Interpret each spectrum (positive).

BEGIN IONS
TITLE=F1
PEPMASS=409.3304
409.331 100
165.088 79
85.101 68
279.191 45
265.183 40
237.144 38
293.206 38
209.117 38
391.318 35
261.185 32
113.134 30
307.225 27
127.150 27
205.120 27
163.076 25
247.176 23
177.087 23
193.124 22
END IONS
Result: Ion formula probably C25H45O4+. This scan alone may not settle the call. Much of the strong signal is not assigned to this ion. It comes off at 631 s.

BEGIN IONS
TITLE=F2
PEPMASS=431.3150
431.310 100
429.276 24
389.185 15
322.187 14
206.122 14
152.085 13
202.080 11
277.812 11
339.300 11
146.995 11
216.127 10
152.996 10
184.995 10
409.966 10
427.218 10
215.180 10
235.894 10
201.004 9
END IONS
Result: Ion formula probably C25H44NaO4+. This ion alone may not settle the call. It comes off at 633 s.

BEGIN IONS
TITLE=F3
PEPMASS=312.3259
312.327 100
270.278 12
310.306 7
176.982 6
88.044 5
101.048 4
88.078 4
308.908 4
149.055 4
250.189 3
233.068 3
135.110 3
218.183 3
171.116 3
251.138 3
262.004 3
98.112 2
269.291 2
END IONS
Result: Ion formula probably C20H42NO+. It comes off at 648 s.

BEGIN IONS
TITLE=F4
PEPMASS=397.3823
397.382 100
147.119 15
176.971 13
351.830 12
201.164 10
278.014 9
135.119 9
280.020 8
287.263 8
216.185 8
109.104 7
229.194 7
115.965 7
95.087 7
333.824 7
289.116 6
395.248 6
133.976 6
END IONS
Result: Composition C29H49+; not identified further. This scan alone may not settle the call. It comes off at 667 s.

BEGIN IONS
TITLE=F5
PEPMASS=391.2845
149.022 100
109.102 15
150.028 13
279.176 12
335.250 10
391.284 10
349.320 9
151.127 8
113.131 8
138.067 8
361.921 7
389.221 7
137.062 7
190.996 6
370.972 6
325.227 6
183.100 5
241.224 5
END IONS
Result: Ion C24H39O4+, likely [M+H]+ of C24H38O4; structure open. It comes off at 683 s.

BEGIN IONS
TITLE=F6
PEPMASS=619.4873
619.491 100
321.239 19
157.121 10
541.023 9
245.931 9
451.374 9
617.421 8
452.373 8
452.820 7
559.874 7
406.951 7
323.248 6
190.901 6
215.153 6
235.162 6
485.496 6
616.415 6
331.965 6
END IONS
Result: Ion formula probably C36H68NaO6+. This scan alone may not settle the call. It comes off at 684 s.

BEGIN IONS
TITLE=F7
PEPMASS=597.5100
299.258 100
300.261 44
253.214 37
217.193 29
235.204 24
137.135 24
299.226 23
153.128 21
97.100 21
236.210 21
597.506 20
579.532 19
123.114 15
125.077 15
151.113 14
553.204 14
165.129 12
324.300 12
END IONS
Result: Ion formula probably C36H69O6+. This scan alone may not settle the call. It comes off at 684 s.

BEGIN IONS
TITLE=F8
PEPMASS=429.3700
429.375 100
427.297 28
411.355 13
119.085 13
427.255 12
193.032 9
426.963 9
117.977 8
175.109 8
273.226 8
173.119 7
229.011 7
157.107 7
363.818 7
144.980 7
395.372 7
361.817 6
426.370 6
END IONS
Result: Ion formula probably C29H49O2+. This scan alone may not settle the call. It comes off at 692 s.

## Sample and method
Source: Mus musculus
Mass spectrometer: maXis
Sample: material: feces
Project: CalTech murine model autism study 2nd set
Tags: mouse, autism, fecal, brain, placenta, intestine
